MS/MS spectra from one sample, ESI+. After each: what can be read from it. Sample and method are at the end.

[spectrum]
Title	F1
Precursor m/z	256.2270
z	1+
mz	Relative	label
55.0551	38	C4H7+
57.0707	33	C4H9+
67.0551	41	C5H7+
69.0706	54	C5H9+
81.0704	65	C6H9+
83.0862	53	C6H11+
95.0861	100	C7H11+
97.1016	82	C7H13+
109.1017	50	C8H13+
111.1174	33	C8H15+
121.1016	49	C9H13+
203.1798	35	C15H23+
240.0967	37
256.2270	30	C15H30NO2+ (precursor)
Likely formula C15H26O2 ([M+NH4]+, ion C15H30NO2+). (p = 0.86). It comes off at 4.7 min.

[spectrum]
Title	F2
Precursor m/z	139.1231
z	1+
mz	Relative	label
56.9656	18
70.0658	9	C4H8N+
72.0815	5	C4H10N+
72.9378	6
74.0971	33	C4H12N+
96.0813	5	C6H10N+
97.0765	5	C5H9N2+
98.0969	9	C6H12N+
111.0921	5	C6H11N2+
111.9687	5
113.9640	14
116.9722	8
131.9744	3
139.1230	100	C8H15N2+ (precursor)
Tentative composition C8H15N2+. This spectrum alone may not be enough to confirm it. (p = 0.73). It comes off at 4.6 min.

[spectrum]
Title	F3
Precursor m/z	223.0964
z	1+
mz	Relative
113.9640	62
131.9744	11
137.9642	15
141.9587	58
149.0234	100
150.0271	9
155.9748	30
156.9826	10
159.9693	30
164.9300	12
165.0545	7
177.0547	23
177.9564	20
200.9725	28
[M+H]+ of C12H14O4: Diethyl phthalate, CCOC(=O)c1ccccc1C(=O)OCC. Much of the strong signal is not assigned to this ion. It comes off at 4.4 min.

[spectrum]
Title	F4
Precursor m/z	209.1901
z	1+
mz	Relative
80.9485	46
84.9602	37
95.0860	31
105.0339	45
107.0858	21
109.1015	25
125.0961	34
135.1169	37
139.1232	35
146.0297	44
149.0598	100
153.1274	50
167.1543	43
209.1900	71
Ion formula C14H25O+; adduct and structure open. It comes off at 4.6 min.

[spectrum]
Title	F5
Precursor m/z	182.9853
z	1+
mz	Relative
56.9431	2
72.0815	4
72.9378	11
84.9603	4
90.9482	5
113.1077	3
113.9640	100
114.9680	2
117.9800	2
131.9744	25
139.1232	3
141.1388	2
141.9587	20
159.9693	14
Reads as inorganic or metal-containing ion. (p = 0.80). It comes off at 4.5 min.

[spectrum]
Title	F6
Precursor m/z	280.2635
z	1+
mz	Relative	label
55.0551	35	C4H7+
57.0707	38	C4H9+
67.0550	57	C5H7+
69.0706	62	C5H9+
81.0705	92	C6H9+
83.0862	57	C6H11+
95.0861	100	C7H11+
97.1017	41	C7H13+
109.1016	59	C8H13+
121.1015	34	C9H13+
133.1013	37	C10H13+
245.2264	47	C18H29+
263.2370	54	C18H31O+
280.2636	71	C18H34NO+ (precursor)
Tentatively the lipid FA 18:2 amide (C18H33NO, [M+H]+). (p = 0.66). It comes off at 4.6 min.

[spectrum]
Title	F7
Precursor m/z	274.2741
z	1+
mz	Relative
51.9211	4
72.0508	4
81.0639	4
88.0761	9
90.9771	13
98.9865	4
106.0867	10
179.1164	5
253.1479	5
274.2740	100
Ion formula C16H36NO2+; adduct and structure open. It comes off at 4.6 min.

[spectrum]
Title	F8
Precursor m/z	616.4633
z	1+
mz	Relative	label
57.0343	7	C3H5O+
59.0500	100	C3H7O+
89.0605	7	C4H9O2+ from *COC(C)CO
106.1018	6
115.0757	10	C6H11O2+
117.0914	40	C6H13O2+
175.1328	11	C9H19O3+
182.0264	6
200.0095	6
201.0299	6
209.9530	6
233.1744	6	C12H25O4+
251.1718	5
291.1182	11
[M+NH4]+ of C30H62O11, probably PPG (10), CC(O)COC(C)COC(C)COC(C)COC(C)COC(C)COC(C)COC(C)COC(C)COC(C)CO. (p = 0.79). It comes off at 4.5 min.
Chance of each structure for C30H62O11 [M+NH4]+: 0.79 PPG (10), CC(O)COC(C)COC(C)COC(C)COC(C)COC(C)COC(C)COC(C)COC(C)COC(C)CO; 0.06 CC(O)COC(C)COC(C)COC(C)COC(C)COCC(C)OCC(C)OCC(C)OCC(C)OCC(C)O; 0.15 not listed

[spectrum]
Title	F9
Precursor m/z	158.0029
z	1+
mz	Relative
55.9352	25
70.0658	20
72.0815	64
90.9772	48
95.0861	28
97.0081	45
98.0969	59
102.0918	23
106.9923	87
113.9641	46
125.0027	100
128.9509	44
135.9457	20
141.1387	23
Formula: undetermined. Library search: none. It comes off at 4.8 min.

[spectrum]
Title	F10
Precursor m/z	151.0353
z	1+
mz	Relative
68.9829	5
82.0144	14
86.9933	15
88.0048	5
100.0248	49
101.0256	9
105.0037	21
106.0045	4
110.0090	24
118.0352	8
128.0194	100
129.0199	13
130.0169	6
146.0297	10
Reads as magnesium adduct ion (MgC5H7N2O2+). (p = 0.79). It comes off at 4.6 min.

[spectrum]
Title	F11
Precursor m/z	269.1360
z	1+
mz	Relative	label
69.0706	14	C5H9+
71.0862	5	C5H11+
80.9484	10
81.0705	5	C6H9+
83.0862	12	C6H11+
95.0860	5	C7H11+
97.1016	9	C7H13+
111.1173	5	C8H15+
119.0859	5	C9H11+
121.1015	6	C9H13+
161.9976	4
164.9301	6
226.2528	10
269.1360	100	C12H22NaO5+ (precursor)
Likely formula C12H22O5 ([M+Na]+, ion C12H22NaO5+). Another ion of the same compound would help confirm this. (p = 0.75). It comes off at 4.5 min.

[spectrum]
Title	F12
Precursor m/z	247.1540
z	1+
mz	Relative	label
57.0707	19	C4H9+
71.0135	24	C3H3O2+
89.0239	100	C3H5O3+
90.0273	4
124.0872	56
125.0907	4
145.0860	9	C7H13O3+
146.0895	1
148.0870	2
165.1136	1
Tentatively dibutyl (s)-malate, CCCCOC(=O)CC(O)C(=O)OCCCC (C12H22O5, [M+H]+). (p = 0.67). It comes off at 4.5 min.
Chance of each structure for C12H22O5 [M+H]+: 0.67 dibutyl (s)-malate, CCCCOC(=O)CC(O)C(=O)OCCCC; 0.33 not listed

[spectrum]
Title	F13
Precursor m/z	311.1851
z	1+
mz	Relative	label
57.0707	19	C4H9+
93.0704	7	C7H9+
95.0861	10	C7H11+
153.0545	9	C8H9O3+
181.0500	7	C9H9O4+
209.1173	100	C12H17O3+
210.1205	17
237.1122	77	C13H17O4+
238.1158	17
255.1228	12	C13H19O5+
275.2010	6
277.2165	8
293.1750	7	C17H25O4+
293.2111	9
Likely formula C17H26O5 ([M+H]+, ion C17H27O5+). (p = 0.87). It comes off at 4.5 min.

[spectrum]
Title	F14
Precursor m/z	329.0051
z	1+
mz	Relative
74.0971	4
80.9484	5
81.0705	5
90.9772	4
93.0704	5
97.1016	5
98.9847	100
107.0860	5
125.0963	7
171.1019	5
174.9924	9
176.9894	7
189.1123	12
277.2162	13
Small ions: 125.0963 C8H13O+, 93.0704 C7H9+, 81.0705 C6H9+. Formula: undetermined. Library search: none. It comes off at 4.6 min.

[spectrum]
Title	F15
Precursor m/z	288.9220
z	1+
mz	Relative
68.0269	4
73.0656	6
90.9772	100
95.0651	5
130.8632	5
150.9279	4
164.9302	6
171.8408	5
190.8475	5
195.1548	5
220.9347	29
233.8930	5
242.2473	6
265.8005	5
Reads as inorganic or metal-containing ion. (p = 0.65). It comes off at 4.5 min.

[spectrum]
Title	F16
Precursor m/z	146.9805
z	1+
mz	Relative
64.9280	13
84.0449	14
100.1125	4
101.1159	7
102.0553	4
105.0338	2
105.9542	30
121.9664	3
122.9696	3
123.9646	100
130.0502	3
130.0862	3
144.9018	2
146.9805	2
Reads as inorganic or metal-containing ion. (p = 0.80). It comes off at 4.6 min.

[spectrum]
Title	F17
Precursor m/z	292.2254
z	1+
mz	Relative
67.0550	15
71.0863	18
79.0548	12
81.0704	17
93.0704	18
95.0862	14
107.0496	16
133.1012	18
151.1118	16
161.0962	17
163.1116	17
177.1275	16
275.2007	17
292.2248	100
Small ions: 161.0962 C11H13O+, 151.1118 C10H15O+, 133.1012 C10H13+, 95.0862 C7H11+, 81.0704 C6H9+, 79.0548 C6H7+. Formula: undetermined. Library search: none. It comes off at 4.6 min.

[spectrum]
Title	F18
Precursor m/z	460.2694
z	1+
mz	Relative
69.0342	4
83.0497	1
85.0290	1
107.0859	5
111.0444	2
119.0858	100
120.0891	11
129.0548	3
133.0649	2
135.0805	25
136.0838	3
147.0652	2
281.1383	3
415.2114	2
Tentative formulas, best first: C26H38NO6+, score 0.80. Under C26H38NO6+: peaks explained: 135.0805 C9H11O+, 119.0858 C9H11+, 107.0859 C8H11+. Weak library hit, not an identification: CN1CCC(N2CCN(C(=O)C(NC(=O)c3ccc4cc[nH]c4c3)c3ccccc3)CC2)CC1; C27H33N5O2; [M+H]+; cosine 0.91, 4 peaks. It comes off at 4.8 min.

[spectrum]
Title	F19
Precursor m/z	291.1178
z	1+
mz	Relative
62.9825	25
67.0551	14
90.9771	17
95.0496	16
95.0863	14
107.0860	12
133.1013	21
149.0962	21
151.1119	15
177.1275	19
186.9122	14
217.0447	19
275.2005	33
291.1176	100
Small ions: 151.1119 C10H15O+, 149.0962 C10H13O+, 133.1013 C10H13+, 107.0860 C8H11+, 95.0496 C6H7O+. Formula: undetermined. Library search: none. It comes off at 4.5 min.

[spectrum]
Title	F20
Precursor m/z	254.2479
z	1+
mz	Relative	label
55.0551	18	C4H7+
57.0707	20	C4H9+
60.0452	27	C2H6NO+
69.0706	46	C5H9+
81.0706	18	C6H9+
83.0862	57	C6H11+
91.8864	17
95.0862	21	C7H11+
97.1017	30	C7H13+
111.1172	20	C8H15+
121.1015	23	C9H13+
137.0962	15	C9H13O+
212.2374	45	C14H30N+
254.2479	100	C16H32NO+ (precursor)
Likely formula C16H31NO ([M+H]+, ion C16H32NO+). (p = 0.75). It comes off at 4.5 min.

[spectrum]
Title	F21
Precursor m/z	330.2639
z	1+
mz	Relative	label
55.0550	28	C4H7+
67.0550	44	C5H7+
69.0706	27	C5H9+
81.0705	65	C6H9+
83.0862	29	C6H11+
93.0704	38	C7H9+
95.0861	69	C7H11+
107.0859	32	C8H11+
135.1167	26	C10H15+
139.1120	31	C9H15O+
149.0598	28	C9H9O2+
149.1326	36	C11H17+
277.2163	36	C18H29O2+
279.2317	100
Likely formula C18H32O4 ([M+NH4]+, ion C18H36NO4+). (p = 0.94). It comes off at 4.8 min.

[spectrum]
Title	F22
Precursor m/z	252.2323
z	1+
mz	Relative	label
55.0551	27	C4H7+
67.0550	36	C5H7+
69.0706	52	C5H9+
81.0705	66	C6H9+
83.0862	35	C6H11+
95.0860	100	C7H11+
97.1017	27	C7H13+
109.1016	49	C8H13+
121.1015	32	C9H13+
123.1171	24	C9H15+
133.1014	25	C10H13+
135.1171	23	C10H15+
217.1954	38	C16H25+
252.2318	23	C16H30NO+ (precursor)
Tentatively the lipid FA 16:2 amide (C16H29NO, [M+H]+). (p = 0.54). It comes off at 4.6 min.

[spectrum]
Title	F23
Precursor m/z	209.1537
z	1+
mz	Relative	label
80.9485	25
83.0863	14	C6H11+
84.9603	13
95.0860	24	C7H11+
105.0340	19	C7H5O+
109.1016	12	C8H13+
125.0964	23	C8H13O+
135.1172	18	C10H15+
139.1231	17
146.0299	16
149.0598	43
153.1275	29	C10H17O+
167.1545	17
209.1538	100	C13H21O2+ (precursor)
Tentative composition C13H21O2+. (p = 0.72). It comes off at 4.7 min.

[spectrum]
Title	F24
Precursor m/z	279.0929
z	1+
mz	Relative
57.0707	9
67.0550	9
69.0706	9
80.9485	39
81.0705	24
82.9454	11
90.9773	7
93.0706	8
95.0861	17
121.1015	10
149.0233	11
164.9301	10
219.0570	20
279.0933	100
Tentative composition C18H16OP+. It comes off at 4.6 min.

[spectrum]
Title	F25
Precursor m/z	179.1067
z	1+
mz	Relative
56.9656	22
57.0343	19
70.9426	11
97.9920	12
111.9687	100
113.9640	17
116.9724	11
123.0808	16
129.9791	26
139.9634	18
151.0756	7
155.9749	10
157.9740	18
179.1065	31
Ion formula C11H15O2+; adduct and structure open. A better scan would help confirm this. Much of the strong signal is not assigned to this ion. It comes off at 4.5 min.

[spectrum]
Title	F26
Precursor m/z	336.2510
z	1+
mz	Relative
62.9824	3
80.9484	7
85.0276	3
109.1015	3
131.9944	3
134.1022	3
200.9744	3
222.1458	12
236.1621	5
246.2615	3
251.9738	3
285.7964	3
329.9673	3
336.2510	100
Tentative composition C18H35NNaO3+. A better scan would help confirm this. It comes off at 4.5 min.

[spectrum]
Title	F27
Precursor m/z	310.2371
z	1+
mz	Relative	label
57.0707	28	C4H9+
71.0863	12	C5H11+
81.0705	12	C6H9+
90.9773	14
95.0860	17	C7H11+
109.1016	17	C8H13+
121.1015	12	C9H13+
127.1121	14	C8H15O+
133.1014	16	C10H13+
179.1432	94	C12H19O+
277.2162	100
293.2112	12	C18H29O3+
294.2425	44
295.2267	45
Tentative composition C18H32NO3+. (p = 0.81). It comes off at 4.8 min.

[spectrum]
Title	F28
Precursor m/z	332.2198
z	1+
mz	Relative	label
67.0550	18	C5H7+
81.0706	25	C6H9+
95.0860	29	C7H11+
109.1015	25	C8H13+
121.1018	10	C9H13+
123.1171	8	C9H15+
128.9537	12
135.1169	11	C10H15+
149.0598	9	C9H9O2+
173.1174	10	C9H17O3+
261.2218	9	C18H29O+
279.2321	44	C18H31O2+
280.2350	11
332.2195	100	C18H31NNaO3+ (precursor)
Tentative composition C18H31NNaO3+. A better scan would help confirm this. (p = 0.79). It comes off at 4.7 min.

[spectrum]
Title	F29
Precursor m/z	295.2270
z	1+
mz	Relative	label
57.0707	43	C4H9+
67.0549	51	C5H7+
69.0705	34	C5H9+
81.0705	83	C6H9+
90.9772	77
93.0705	32	C7H9+
95.0860	100	C7H11+
107.0859	35	C8H11+
109.1015	47	C8H13+
121.1015	43	C9H13+
135.1170	36	C10H15+
179.1433	35	C12H19O+
277.2165	38	C18H29O2+
279.2318	46
Likely formula C18H30O3 ([M+H]+, ion C18H31O3+). (p = 0.82). It comes off at 4.5 min.

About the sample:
Species: Homo sapiens
Instrument: Q Exactive
Study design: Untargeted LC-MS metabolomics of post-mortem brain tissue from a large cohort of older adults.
This injection: material: brain tissue
Study: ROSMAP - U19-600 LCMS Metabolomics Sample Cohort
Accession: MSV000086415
